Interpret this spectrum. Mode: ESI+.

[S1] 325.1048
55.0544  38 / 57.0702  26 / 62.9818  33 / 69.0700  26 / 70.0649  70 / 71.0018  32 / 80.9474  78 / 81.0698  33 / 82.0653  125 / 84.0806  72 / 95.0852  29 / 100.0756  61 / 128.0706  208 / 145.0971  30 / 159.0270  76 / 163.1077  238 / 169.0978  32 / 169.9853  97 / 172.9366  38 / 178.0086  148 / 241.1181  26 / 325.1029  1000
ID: Small ions: 163.1077 C6H15N2O3+, 128.0706 C6H10NO2+, 84.0806 C5H10N+, 82.0653 C5H8N+, 70.0649 C4H8N+. Often a marker: 84.0806 (lysine or pipecolate immonium), 70.0649 (proline immonium); isomers are possible. Retention 28 s.

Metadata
Species: Mus musculus
MS platform: Q Exactive
Preparation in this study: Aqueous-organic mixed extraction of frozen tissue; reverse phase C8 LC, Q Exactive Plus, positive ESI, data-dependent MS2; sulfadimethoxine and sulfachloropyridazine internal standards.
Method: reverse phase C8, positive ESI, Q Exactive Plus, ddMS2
Time: 89 days post infection
Setting: 5 cm from anus
Material: large intestine tissue
Health: Chagas disease
Treatment: Trypanosoma cruzi infection
Project: Mice GIMap Large-Intestine Positive
